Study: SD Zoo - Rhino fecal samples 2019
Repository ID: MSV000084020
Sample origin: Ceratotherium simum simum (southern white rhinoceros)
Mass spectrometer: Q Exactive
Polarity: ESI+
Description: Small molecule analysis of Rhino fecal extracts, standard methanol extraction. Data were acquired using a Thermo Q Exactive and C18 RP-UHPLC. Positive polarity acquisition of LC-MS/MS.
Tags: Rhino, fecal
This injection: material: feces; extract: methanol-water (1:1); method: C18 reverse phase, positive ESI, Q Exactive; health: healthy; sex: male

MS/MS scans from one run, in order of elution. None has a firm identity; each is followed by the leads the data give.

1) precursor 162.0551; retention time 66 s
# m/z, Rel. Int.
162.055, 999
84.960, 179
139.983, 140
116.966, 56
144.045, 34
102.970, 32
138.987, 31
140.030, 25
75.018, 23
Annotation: Probably not a sample metabolite as such: magnesium adduct ion, MgC3H12N3OS+. (p = 0.56)

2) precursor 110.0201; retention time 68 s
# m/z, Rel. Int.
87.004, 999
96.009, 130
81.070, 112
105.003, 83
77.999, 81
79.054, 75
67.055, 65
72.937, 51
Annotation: Probably not a sample metabolite as such: magnesium adduct ion, MgC2H4N3O+. A better scan would help confirm this. (p = 0.90)

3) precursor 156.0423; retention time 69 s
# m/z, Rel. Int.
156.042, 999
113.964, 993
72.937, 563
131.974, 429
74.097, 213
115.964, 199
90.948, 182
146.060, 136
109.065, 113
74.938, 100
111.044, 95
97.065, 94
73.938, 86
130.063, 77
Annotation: Tentative composition C8H7NNaO+. Another ion of the same compound would help confirm this. Much of the strong signal is not assigned to this ion.

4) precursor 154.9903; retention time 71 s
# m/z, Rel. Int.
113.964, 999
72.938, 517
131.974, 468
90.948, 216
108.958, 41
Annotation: Reads as inorganic or metal-containing ion. (p = 0.80)

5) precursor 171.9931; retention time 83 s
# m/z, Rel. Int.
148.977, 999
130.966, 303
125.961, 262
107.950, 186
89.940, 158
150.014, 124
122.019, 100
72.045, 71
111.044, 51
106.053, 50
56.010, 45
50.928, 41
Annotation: Reads as inorganic or metal-containing ion. (p = 0.80)

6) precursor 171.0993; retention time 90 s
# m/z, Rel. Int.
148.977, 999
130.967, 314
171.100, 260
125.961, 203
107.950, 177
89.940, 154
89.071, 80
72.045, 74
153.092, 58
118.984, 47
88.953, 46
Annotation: No confident formula. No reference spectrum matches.

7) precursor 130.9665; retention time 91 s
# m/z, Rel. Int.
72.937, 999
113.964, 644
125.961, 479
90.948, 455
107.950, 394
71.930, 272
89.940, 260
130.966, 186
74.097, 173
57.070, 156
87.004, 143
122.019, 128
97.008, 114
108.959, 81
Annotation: Probably not a sample metabolite as such: iron adduct ion, FeC2H5NO2+. (p = 0.97)

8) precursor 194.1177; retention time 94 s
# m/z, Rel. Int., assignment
194.118, 999, C11H16NO2+ precursor
135.044, 634, C8H7O2+ (loss of C3H9N)
58.066, 171, C3H8N+ (loss of C8H8O2)
136.048, 29, 
107.049, 28, C7H7O+ (loss of C4H9NO)
Annotation: [M]+ of C11H16NO2; best candidate, uncertain: (4-carboxyphenyl)methyl-trimethylazanium, C[N+](C)(C)Cc1ccc(C(=O)O)cc1. (p = 0.58).
Chance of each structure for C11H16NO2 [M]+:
- (4-carboxyphenyl)methyl-trimethylazanium, C[N+](C)(C)Cc1ccc(C(=O)O)cc1 0.58
- (3-carboxyphenyl)methyl-trimethylazanium, C[N+](C)(C)Cc1cccc(C(=O)O)c1 0.06
- something else 0.36

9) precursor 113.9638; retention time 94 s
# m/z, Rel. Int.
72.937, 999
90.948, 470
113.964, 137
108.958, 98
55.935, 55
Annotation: Reads as inorganic or metal-containing ion. (p = 0.80)

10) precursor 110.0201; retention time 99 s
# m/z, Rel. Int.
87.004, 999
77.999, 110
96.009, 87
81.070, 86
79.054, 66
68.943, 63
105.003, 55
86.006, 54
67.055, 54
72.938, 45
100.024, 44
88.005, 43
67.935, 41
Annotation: Probably not a sample metabolite as such: magnesium adduct ion, MgC2H4N3O+. A better scan would help confirm this. (p = 0.89)

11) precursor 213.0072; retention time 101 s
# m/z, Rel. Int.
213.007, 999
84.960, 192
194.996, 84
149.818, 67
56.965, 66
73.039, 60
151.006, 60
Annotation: Probably not a sample metabolite as such: calcium adduct ion, CaC7H9O5+. (p = 0.67)

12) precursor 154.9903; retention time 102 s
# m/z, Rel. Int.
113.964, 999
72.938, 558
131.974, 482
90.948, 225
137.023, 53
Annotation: Reads as inorganic or metal-containing ion. (p = 0.80)

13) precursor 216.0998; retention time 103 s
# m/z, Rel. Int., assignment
157.026, 999, C8H6NaO2+ (loss of C3H9N)
216.100, 146, C11H15NNaO2+ precursor
199.028, 96, 
144.081, 52, C10H10N+ (loss of CH5NaO2)
93.900, 46, 
58.066, 42, C3H8N+ (loss of C8H7NaO2)
Annotation: Tentative composition C11H15NNaO2+. (p = 0.68).
Chance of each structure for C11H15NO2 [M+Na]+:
- 2-phenyl-2-(trimethylazaniumyl)acetate, C[N+](C)(C)C(C(=O)[O-])c1ccccc1 0.10
- something else 0.90

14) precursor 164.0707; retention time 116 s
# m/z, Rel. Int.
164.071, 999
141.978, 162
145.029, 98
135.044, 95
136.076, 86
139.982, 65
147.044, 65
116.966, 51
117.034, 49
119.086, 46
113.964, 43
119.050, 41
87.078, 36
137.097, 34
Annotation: Tentative composition C9H10NO2+. A better scan would help confirm this.

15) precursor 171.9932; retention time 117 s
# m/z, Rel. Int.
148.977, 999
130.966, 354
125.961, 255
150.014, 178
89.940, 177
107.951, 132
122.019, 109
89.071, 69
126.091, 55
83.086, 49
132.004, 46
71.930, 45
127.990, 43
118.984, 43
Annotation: Reads as inorganic or metal-containing ion. (p = 0.80)

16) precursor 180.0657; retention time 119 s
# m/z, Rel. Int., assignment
94.065, 999, C6H8N+ (loss of C3H2O3)
180.066, 499, C9H10NO3+ precursor
162.056, 135, C9H8NO2+ (loss of H2O)
136.076, 108, C8H10NO+ (loss of CO2)
133.065, 81, 
138.055, 76, C7H8NO2+ (loss of C2H2O)
56.965, 60, 
95.049, 50, C6H7O+ (loss of C3H3NO2)
145.983, 46, 
155.976, 45, 
111.044, 41, C6H7O2+ (loss of C3H3NO)
Annotation: [M+H]+ of C9H9NO3, probably 4-Acetamidobenzoic acid, CC(=O)Nc1ccc(C(=O)O)cc1. Likely class: Benzene and substituted derivatives. (p = 0.89).
Chance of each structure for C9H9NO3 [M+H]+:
- 4-Acetamidobenzoic acid, CC(=O)Nc1ccc(C(=O)O)cc1 0.89
- something else 0.11

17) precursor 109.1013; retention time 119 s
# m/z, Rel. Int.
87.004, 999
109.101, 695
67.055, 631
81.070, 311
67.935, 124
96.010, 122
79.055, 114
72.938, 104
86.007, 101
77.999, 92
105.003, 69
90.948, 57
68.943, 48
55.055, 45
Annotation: Ion formula C8H13+; adduct and structure open. A better scan would help confirm this.

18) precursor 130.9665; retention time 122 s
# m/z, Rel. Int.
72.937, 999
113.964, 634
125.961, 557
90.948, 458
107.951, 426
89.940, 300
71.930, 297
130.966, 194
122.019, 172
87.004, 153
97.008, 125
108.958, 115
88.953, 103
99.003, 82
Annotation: Probably not a sample metabolite as such: iron adduct ion, FeC2H5NO2+. (p = 0.97)

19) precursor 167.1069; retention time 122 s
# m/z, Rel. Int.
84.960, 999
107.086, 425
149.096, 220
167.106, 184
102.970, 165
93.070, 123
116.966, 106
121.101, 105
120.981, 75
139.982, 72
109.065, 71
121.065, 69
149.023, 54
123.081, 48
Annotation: Ion formula C10H15O2+; adduct and structure open. A better scan would help confirm this. Much of the strong signal is not assigned to this ion.

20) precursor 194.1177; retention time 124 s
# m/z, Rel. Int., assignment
194.118, 999, C11H16NO2+ precursor
135.044, 587, C8H7O2+ (loss of C3H9N)
58.066, 190, C3H8N+ (loss of C8H8O2)
136.047, 31, 
107.049, 30, C7H7O+ (loss of C4H9NO)
Annotation: [M]+ of C11H16NO2; best candidate, uncertain: (4-carboxyphenyl)methyl-trimethylazanium, C[N+](C)(C)Cc1ccc(C(=O)O)cc1. (p = 0.58).
Chance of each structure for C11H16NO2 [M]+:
- (4-carboxyphenyl)methyl-trimethylazanium, C[N+](C)(C)Cc1ccc(C(=O)O)cc1 0.58
- (3-carboxyphenyl)methyl-trimethylazanium, C[N+](C)(C)Cc1cccc(C(=O)O)c1 0.06
- something else 0.36

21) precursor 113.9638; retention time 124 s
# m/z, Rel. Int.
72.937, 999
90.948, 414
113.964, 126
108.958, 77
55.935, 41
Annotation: Probably not a sample metabolite as such: iron adduct ion, FeC2H4NO+. (p = 0.97)

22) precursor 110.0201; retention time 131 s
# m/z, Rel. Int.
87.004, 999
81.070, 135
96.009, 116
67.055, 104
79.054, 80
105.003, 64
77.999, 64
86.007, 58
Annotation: Probably not a sample metabolite as such: magnesium adduct ion, MgC2H4N3O+. A better scan would help confirm this. (p = 0.90)

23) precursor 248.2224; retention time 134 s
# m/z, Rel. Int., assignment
106.086, 999, C4H12NO2+ (loss of C9H18O)
248.222, 148, C13H30NO3+ precursor
88.076, 129, C4H10NO+ (loss of C9H20O2)
203.989, 75, 
165.916, 61, 
121.090, 57, 
64.959, 47, 
Annotation: Tentative composition C13H30NO3+. (p = 0.68).
Chance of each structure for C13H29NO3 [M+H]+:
- CCC(C)(C)N(C)CC(O)COC(C)COC 0.07
- CCCC(CO)N(CCO)CCOC(C)(C)C 0.03
- something else 0.90

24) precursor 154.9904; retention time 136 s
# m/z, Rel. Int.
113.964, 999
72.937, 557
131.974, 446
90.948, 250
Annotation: Reads as inorganic or metal-containing ion. (p = 0.80)

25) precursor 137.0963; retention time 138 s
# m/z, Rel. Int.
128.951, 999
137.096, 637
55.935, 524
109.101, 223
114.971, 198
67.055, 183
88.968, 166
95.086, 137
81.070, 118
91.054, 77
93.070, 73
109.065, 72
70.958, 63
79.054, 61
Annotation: Tentative composition C9H13O+. Much of the strong signal is not assigned to this ion.

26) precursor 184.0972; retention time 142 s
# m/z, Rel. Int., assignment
124.076, 999, C7H10NO+ (loss of C2H4O2)
184.097, 601, C9H14NO3+ precursor
138.092, 238, C8H12NO+ (loss of CH2O2)
166.086, 201, C9H12NO2+ (loss of H2O)
84.960, 172, 
110.060, 135, C6H8NO+ (loss of C3H6O2)
103.032, 92, 
122.096, 72, C8H12N+ (loss of CH2O3)
150.026, 61, 
131.996, 53, 
172.837, 53, 
56.965, 51, 
52.982, 49, 
55.928, 44, 
Annotation: Likely formula C9H13NO3 ([M+H]+, ion C9H14NO3+). (p = 0.89).
Chance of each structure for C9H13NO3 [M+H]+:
- CC1(C)OC(=O)C2C(=O)NCCC21 0.07
- O=C(O)CC12CCCN1C(=O)CC2 (in silico) 0.04
- something else 0.89

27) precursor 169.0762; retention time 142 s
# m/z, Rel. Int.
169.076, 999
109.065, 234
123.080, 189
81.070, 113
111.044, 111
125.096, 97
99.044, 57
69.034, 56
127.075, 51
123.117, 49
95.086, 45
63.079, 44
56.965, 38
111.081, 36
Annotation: Low-mass fragments fit 95.086 C7H11+, 81.070 C6H9+. No confident formula. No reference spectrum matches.

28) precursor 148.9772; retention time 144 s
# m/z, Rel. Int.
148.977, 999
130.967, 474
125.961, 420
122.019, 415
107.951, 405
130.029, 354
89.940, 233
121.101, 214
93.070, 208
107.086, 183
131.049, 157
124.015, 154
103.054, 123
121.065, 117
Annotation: Reads as inorganic or metal-containing ion. (p = 0.80)

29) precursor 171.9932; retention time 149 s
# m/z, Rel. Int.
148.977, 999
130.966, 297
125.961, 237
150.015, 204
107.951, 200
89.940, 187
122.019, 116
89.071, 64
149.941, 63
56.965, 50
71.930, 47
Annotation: Reads as inorganic or metal-containing ion. (p = 0.80)
